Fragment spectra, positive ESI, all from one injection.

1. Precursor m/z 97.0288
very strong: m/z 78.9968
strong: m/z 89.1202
Tentative composition C5H5O2+. This scan alone may not settle the call. RT = 260 s

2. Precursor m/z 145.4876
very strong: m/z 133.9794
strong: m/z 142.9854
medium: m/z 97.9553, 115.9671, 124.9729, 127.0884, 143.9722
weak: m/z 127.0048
Reads as inorganic or metal-containing ion. RT = 262 s

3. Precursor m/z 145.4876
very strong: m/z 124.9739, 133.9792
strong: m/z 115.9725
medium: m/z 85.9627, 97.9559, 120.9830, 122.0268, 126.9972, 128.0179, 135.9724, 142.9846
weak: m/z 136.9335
Reads as inorganic or metal-containing ion. RT = 238 s

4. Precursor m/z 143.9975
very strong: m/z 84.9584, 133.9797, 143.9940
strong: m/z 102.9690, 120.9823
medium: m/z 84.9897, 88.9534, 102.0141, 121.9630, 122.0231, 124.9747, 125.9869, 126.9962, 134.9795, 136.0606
Reads as inorganic or metal-containing ion. RT = 270 s

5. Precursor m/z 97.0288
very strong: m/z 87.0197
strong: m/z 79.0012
Tentative composition C5H5O2+. This scan alone may not settle the call. RT = 258 s

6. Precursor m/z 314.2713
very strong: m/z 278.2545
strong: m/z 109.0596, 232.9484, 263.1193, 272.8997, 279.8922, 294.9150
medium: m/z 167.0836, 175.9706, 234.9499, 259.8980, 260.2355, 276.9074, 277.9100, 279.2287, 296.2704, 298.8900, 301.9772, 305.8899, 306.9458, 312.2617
Tentative composition C18H36NO3+. This scan alone may not settle the call. Much of the strong signal is not assigned to this ion. RT = 270 s

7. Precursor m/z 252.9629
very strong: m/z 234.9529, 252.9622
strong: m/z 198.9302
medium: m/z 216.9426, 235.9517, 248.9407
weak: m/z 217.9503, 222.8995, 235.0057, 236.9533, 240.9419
Reads as inorganic or metal-containing ion. RT = 260 s

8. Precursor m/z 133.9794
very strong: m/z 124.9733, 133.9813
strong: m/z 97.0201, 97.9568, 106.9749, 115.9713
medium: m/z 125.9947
Reads as inorganic or metal-containing ion. This scan alone may not settle the call. RT = 265 s

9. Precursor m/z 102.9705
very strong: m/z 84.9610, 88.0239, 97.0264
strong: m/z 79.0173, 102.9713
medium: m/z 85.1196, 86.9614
Reads as inorganic or metal-containing ion. This scan alone may not settle the call. RT = 237 s

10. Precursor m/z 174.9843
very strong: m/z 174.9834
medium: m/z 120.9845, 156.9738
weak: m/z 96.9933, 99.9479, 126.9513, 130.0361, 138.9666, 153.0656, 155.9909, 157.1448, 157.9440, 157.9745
Reads as inorganic or metal-containing ion. This scan alone may not settle the call. RT = 240 s

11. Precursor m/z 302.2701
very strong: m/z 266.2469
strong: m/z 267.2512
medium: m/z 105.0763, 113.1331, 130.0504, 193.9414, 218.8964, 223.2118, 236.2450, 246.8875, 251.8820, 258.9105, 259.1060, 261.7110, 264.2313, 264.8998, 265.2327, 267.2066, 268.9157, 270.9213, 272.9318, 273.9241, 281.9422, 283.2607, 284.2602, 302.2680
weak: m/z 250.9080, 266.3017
Tentative composition C17H36NO3+. RT = 274 s

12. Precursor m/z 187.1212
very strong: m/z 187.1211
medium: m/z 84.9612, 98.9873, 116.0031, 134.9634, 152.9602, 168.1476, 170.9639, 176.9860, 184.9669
Composition C10H16N2Na+; not identified further. This ion alone may not settle the call. RT = 257 s

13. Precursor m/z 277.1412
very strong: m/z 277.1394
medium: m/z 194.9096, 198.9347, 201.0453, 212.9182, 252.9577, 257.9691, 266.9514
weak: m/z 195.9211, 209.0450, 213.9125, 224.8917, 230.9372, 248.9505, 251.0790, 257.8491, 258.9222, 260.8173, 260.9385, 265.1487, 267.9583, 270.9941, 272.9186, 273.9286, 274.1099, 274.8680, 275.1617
Composition C14H22NaO4+; not identified further. This ion alone may not settle the call. RT = 268 s

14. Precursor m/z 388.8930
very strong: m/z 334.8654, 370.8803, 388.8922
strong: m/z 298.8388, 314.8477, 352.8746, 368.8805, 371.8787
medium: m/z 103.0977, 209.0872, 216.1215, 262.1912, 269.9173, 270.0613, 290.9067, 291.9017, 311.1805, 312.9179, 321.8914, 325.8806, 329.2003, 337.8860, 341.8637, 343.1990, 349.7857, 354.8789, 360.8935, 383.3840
Neutral losses: H2O to 370.8803, 2 H2O to 352.8746. Small ions: 103.0977 C3H11N4+. RT = 245 s

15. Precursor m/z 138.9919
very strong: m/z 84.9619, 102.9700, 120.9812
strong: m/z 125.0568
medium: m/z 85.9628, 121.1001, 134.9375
Probably not a sample metabolite as such: calcium adduct ion, CaCH7O5+. RT = 258 s

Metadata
Source: Homo sapiens
Instrument: maXis
Sample: clinical group: healthy; extract: ethanol-water 1:1; material: facial skin swab; method: C18 reverse phase, ESI positive, maXis
Data set: Shiseido skin samples
Keywords: skin, beauty products
